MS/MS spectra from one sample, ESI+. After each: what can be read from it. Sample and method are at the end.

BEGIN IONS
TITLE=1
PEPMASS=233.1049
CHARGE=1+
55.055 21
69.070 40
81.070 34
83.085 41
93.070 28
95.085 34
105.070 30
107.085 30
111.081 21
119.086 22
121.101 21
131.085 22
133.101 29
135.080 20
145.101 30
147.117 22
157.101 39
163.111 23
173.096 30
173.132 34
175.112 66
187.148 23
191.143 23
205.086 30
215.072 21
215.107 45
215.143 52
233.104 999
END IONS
Small ions: 163.111 C11H15O+, 157.101 C12H13+, 131.085 C10H11+, 121.101 C9H13+, 111.081 C7H11O+, 107.085 C8H11+, 105.070 C8H9+, 95.085 C7H11+, 93.070 C7H9+, 83.085 C6H11+, 81.070 C6H9+, 69.070 C5H9+, 55.055 C4H7+. RT 4.6 min.

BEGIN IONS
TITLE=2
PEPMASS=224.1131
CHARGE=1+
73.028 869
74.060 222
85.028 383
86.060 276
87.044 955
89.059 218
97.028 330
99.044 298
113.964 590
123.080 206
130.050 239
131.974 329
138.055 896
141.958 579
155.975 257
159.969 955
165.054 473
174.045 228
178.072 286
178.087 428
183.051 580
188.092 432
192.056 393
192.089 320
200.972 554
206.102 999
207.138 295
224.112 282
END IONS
C8H18NO6+; most likely C8H17NO6 as [M+H]+. No structure assigned. RT 0.3 min.

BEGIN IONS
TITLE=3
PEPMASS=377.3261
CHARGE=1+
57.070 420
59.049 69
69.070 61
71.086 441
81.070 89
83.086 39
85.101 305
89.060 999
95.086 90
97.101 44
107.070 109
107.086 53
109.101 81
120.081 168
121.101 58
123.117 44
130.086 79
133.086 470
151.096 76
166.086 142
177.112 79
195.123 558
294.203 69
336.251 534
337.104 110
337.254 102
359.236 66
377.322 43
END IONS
Small ions: 166.086 C9H12NO2+, 151.096 C6H15O4+, 133.086 C6H13O3+, 130.086 C6H12NO2+, 121.101 C9H13+, 120.081 C8H10N+, 109.101 C8H13+, 107.086 C8H11+, 107.070 C4H11O3+, 95.086 C7H11+, 89.060 C4H9O2+, 85.101 C6H13+, 81.070 C6H9+, 71.086 C5H11+, 69.070 C5H9+, 59.049 C3H7O+, 57.070 C4H9+. Commonly read as 133.086 (polyethylene glycol unit), 120.081 (phenylalanine immonium), 89.060 (polyethylene glycol unit), though other structures fit. RT 7.7 min.

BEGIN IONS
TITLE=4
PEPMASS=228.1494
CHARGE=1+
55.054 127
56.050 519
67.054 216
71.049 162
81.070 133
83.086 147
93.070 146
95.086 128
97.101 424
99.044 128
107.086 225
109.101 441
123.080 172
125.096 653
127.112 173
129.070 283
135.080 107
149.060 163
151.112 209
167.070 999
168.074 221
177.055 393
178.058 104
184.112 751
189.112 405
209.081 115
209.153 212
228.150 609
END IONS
Best ion formula, uncertain: C14H18N3+. This spectrum alone may not be enough to confirm it. RT 4.6 min.

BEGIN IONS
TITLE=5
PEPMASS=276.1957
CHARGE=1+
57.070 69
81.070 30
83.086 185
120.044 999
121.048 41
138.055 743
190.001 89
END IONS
Tentatively Menthyl anthranilate, CC1CCC(C(C)C)C(OC(=O)c2ccccc2N)C1 (C17H25NO2, [M+H]+). Likely class: Prenol lipids. Confidence 0.67. RT 7.9 min.
Peak assignments: 57.070 = C4H9+; 83.086 = C6H11+; 120.044 = C7H6NO+; 138.055 = C7H8NO2+
Chance of each structure for C17H25NO2 [M+H]+: Menthyl anthranilate, CC1CCC(C(C)C)C(OC(=O)c2ccccc2N)C1, p=67%; Citronellyl anthranilate, CC(C)=CCCC(C)CCOC(=O)c1ccccc1N, p=15%; other, p=18%

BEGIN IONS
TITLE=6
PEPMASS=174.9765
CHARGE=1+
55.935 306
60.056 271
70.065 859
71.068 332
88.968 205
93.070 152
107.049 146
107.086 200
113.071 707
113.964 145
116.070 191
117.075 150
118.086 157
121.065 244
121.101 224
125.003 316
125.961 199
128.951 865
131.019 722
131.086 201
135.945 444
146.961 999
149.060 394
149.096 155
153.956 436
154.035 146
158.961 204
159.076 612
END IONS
No annotation. RT 0.2 min.

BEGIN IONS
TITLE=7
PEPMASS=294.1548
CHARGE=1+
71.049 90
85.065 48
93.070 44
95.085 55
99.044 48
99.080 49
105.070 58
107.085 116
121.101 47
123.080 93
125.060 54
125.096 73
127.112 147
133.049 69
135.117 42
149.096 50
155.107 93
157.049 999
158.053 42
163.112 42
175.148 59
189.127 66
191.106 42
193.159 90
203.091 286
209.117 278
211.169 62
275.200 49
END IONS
[M+NH4]+ of C12H20O7; a weak lead is Triethyl citrate, CCOC(=O)CC(O)(CC(=O)OCC)C(=O)OCC or something close to it. Confidence 0.62. RT 4.2 min.
Peak assignments: 71.049 = C4H7O+; 85.065 = C5H9O+; 93.070 = C7H9+; 95.085 = C7H11+; 99.044 = C5H7O2+; 99.080 = C6H11O+; 105.070 = C8H9+; 107.085 = C8H11+; 121.101 = C9H13+; 123.080 = C8H11O+; 125.060 = C7H9O2+; 125.096 = C8H13O+; 127.112 = C8H15O+; 133.049 = C5H9O4+; 135.117 = C10H15+; 149.096 = C10H13O+; 155.107 = C9H15O2+; 157.049 = C7H9O4+; 163.112 = C11H15O+; 203.091 = C9H15O5+ (loss of C3H9NO2)
Chance of each structure for C12H20O7 [M+NH4]+: Triethyl citrate, CCOC(=O)CC(O)(CC(=O)OCC)C(=O)OCC, p=25%; other, p=75%

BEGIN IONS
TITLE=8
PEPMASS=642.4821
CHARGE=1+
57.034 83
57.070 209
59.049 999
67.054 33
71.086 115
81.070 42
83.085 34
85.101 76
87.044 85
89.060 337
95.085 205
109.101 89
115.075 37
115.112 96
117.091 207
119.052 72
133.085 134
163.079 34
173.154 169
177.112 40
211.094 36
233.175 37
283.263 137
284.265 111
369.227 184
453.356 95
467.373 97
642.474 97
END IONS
Small ions: 173.154 C10H21O2+, 133.085 C6H13O3+, 117.091 C6H13O2+, 115.112 C7H15O+, 109.101 C8H13+, 95.085 C7H11+, 89.060 C4H9O2+, 87.044 C4H7O2+, 85.101 C6H13+, 71.086 C5H11+, 59.049 C3H7O+, 57.070 C4H9+, 57.034 C3H5O+. Commonly read as 89.060 (polyethylene glycol unit), though other structures fit. RT 9.7 min.

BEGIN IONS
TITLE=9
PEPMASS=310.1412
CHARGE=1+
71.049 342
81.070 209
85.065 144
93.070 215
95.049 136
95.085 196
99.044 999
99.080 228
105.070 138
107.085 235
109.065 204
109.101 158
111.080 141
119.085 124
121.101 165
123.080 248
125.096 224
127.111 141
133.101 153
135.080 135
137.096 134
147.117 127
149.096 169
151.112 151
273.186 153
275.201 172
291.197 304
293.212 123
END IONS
Small ions: 151.112 C10H15O+, 149.096 C10H13O+, 147.117 C11H15+, 137.096 C9H13O+, 135.080 C9H11O+, 133.101 C10H13+, 127.111 C8H15O+, 125.096 C8H13O+, 123.080 C8H11O+, 121.101 C9H13+, 119.085 C9H11+, 111.080 C7H11O+, 109.101 C8H13+, 109.065 C7H9O+, 107.085 C8H11+, 105.070 C8H9+, 99.080 C6H11O+, 99.044 C5H7O2+, 95.085 C7H11+, 95.049 C6H7O+, 93.070 C7H9+, 85.065 C5H9O+, 81.070 C6H9+, 71.049 C4H7O+. RT 4.7 min.

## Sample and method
Source given for the study: built environment
Acquired on: Q Exactive
Extract: 50% ethanol
Method: C18 positive ESI Q Exactive Plus
Surface location: water_fountain
Setting: teaching building
Material: metal surface swab
Title: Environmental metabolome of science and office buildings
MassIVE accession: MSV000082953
